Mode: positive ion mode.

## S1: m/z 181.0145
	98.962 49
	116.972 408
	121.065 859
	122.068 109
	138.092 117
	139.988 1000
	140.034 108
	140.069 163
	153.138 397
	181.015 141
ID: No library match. No formula scored well. Observed at 828 s.

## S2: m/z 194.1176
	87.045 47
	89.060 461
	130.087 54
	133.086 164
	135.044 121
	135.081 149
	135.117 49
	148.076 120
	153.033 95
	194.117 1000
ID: Ion C11H16NO2+, likely [M+H]+ of C11H15NO2; structure open. Estimated probability 0.72. Observed at 829 s.
Assigned peaks: 87.045 C4H7O2+; 130.087 C6H12NO2+; 135.044 C8H7O2+; 135.081 C9H11O+; 135.117 C10H15+; 148.076 C9H10NO+; 194.117 precursor

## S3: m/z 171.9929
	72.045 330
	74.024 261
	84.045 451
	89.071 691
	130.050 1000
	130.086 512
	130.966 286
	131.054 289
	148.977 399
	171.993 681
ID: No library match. No formula scored well. Low-mass fragments fit 74.024 C2H4NO2+. Observed at 829 s.

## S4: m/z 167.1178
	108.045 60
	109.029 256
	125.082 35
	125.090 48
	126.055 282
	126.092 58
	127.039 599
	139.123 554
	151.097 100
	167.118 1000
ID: Tentative composition C9H15N2O+. This spectrum alone may not be enough to confirm it. Observed at 829 s.

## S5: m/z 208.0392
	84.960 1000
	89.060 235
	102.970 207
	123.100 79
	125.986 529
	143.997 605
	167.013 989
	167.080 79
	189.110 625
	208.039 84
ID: Likely calcium adduct ion: CaC7H10N3O2+. Estimated probability 0.59. Observed at 830 s.

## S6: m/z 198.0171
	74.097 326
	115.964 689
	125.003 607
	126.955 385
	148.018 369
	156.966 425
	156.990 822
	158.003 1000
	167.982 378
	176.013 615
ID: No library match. No formula scored well. Observed at 830 s.

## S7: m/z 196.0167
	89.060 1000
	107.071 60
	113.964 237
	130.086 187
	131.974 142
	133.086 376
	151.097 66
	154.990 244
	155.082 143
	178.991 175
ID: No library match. No formula scored well. Mass differences fit NH3 to 178.991. Observed at 830 s.

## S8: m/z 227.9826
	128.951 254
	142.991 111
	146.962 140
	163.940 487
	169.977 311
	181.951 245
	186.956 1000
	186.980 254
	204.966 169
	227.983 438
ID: Reads as inorganic or metal-containing ion. Estimated probability 0.80. Observed at 831 s.

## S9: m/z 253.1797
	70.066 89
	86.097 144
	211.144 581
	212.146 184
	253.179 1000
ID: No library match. No formula scored well. Low-mass fragments fit 86.097 C5H12N+. Observed at 831 s.

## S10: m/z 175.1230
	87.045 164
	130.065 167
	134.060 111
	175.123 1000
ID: The ion is C11H15N2+. Observed at 831 s.

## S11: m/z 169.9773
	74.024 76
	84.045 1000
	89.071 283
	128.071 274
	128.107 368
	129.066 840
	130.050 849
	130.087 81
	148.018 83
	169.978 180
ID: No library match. No formula scored well. Low-mass fragments fit 74.024 C2H4NO2+. Observed at 831 s.

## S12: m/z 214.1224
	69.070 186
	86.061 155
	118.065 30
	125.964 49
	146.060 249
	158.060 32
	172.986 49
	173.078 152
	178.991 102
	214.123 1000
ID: Ion C14H16NO+, likely [M+H]+ of C14H15NO; structure open. Estimated probability 0.86. Observed at 832 s.
Chance of each structure for C14H15NO [M+H]+: 6-(3-methylbut-2-enyl)-1H-indole-3-carbaldehyde, CC(C)=CCc1ccc2c(C=O)c[nH]c2c1, p=7%; 1-(3-methylbut-2-enyl)indole-3-carbaldehyde, CC(C)=CCn1cc(C=O)c2ccccc21, p=5%; 2-(2-methyl-3-en-2-yl)-1H-indole-3-carbaldehyde, C=CC(C)(C)c1[nH]c2ccccc2c1C=O, p=4%; other, p=84%
Assigned peaks: 69.070 C5H9+; 86.061 C4H8NO+; 118.065 C8H8N+; 146.060 C9H8NO+; 158.060 C10H8NO+; 214.123 precursor

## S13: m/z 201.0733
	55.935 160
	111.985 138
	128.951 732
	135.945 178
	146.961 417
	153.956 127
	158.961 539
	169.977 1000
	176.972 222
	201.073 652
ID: Reads as inorganic or metal-containing ion. Estimated probability 0.80. Observed at 833 s.

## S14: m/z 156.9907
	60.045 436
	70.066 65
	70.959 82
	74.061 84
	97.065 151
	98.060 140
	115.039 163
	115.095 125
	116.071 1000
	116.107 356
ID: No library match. No formula scored well. Observed at 836 s.

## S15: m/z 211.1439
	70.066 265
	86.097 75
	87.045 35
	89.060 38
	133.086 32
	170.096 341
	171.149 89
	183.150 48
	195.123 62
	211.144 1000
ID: The ion is C11H19N2O2+. Likely class: Carboxylic acids and derivatives. Estimated probability 0.99. Observed at 836 s.
Assigned peaks: 70.066 C4H8N+; 86.097 C5H12N+; 87.045 C4H7O2+; 183.150 C10H19N2O+; 211.144 precursor

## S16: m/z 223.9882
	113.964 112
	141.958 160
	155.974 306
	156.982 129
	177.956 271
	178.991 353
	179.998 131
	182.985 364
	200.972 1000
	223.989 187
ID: Reads as inorganic or metal-containing ion. Estimated probability 0.80. Observed at 837 s.

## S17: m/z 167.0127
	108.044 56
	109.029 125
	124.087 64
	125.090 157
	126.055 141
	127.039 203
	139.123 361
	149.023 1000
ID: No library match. No formula scored well. Observed at 838 s.

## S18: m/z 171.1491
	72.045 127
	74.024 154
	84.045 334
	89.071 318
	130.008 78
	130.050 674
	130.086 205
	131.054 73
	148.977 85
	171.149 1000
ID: Tentative composition C9H19N2O+. This spectrum alone may not be enough to confirm it. Observed at 838 s.

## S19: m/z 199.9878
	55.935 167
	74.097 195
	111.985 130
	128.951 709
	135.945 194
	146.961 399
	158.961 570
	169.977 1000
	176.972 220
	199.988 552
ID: Likely iron adduct ion: FeC5H8N2O3+. Estimated probability 0.93. Observed at 839 s.

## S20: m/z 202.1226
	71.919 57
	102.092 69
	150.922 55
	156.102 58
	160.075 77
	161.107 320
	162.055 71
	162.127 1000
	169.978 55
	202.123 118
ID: Tentative composition C13H16NO+. Estimated probability 0.68. Observed at 839 s.
Assigned peaks: 102.092 C5H12NO+; 160.075 C10H10NO+; 202.123 precursor

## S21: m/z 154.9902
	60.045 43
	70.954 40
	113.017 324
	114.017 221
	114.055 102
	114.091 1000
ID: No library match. No formula scored well. Observed at 840 s.

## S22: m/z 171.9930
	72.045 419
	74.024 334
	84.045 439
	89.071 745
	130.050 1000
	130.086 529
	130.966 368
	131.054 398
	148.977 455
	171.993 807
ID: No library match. No formula scored well. Low-mass fragments fit 74.024 C2H4NO2+. Observed at 840 s.

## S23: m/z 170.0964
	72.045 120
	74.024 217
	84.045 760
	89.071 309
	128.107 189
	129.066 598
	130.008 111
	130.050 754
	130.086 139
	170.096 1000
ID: Tentative composition C12H12N+. Much of the strong signal is not assigned to this ion. Observed at 840 s.

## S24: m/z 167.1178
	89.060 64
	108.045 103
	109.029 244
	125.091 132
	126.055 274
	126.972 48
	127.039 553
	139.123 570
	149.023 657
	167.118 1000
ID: Tentative composition C9H15N2O+. This spectrum alone may not be enough to confirm it. Much of the strong signal is not assigned to this ion. Observed at 840 s.

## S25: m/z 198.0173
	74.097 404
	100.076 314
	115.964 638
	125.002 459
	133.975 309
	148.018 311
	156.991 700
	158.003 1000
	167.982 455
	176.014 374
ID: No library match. No formula scored well. Observed at 842 s.

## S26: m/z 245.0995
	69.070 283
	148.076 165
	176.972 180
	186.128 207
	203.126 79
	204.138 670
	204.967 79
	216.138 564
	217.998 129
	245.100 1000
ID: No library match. No formula scored well. Low-mass fragments fit 69.070 C5H9+. Observed at 843 s.

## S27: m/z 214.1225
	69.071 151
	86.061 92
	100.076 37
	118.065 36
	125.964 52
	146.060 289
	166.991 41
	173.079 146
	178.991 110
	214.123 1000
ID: Ion C14H16NO+, likely [M+H]+ of C14H15NO; structure open. Estimated probability 0.85. Observed at 843 s.
Chance of each structure for C14H15NO [M+H]+: 6-(3-methylbut-2-enyl)-1H-indole-3-carbaldehyde, CC(C)=CCc1ccc2c(C=O)c[nH]c2c1, p=7%; 1-(3-methylbut-2-enyl)indole-3-carbaldehyde, CC(C)=CCn1cc(C=O)c2ccccc21, p=5%; 2-(2-methyl-3-en-2-yl)-1H-indole-3-carbaldehyde, C=CC(C)(C)c1[nH]c2ccccc2c1C=O, p=4%; other, p=84%
Assigned peaks: 69.071 C5H9+; 86.061 C4H8NO+; 100.076 C5H10NO+; 118.065 C8H8N+; 146.060 C9H8NO+; 214.123 precursor

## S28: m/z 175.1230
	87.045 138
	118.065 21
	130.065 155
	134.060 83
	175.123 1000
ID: The ion is C11H15N2+. Observed at 843 s.

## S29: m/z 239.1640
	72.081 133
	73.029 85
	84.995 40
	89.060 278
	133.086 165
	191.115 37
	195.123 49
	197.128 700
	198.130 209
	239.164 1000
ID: Tentative composition C14H23O3+. This spectrum alone may not be enough to confirm it. Observed at 845 s.

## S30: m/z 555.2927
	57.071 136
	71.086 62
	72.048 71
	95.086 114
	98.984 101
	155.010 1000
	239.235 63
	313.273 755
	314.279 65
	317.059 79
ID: Probably LPI 16:0, C25H49O12P, as [M+H-H2O]+. Estimated probability 0.80. Observed at 846 s.
Assigned peaks: 57.071 C4H9+; 71.086 C5H11+; 95.086 C7H11+; 98.984 H4O4P+; 155.010 C3H8O5P+; 313.273 C19H37O3+

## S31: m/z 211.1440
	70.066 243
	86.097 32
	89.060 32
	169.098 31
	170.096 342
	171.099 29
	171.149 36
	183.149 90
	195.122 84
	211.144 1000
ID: The ion is C11H19N2O2+. Observed at 847 s.

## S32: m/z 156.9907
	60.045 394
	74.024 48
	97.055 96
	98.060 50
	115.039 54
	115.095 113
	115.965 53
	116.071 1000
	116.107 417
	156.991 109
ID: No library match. No formula scored well. Observed at 847 s.

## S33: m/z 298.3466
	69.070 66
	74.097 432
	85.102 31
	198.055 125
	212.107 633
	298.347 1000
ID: The ion is C20H44N+. Observed at 847 s.

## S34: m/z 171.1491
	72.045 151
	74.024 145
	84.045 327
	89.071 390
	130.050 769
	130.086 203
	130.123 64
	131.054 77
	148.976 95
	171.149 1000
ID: Tentative composition C9H19N2O+. Observed at 848 s.

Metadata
Organisms in the study include: Maribacter ulvicola strain DSM 15366, Algoriphagus sp. PR1, Zobellia uliginosa, Labrenzia sp. 011
Sample: extract: SPE with methanol steps (20, 50, 100%); medium: marine broth
Dataset: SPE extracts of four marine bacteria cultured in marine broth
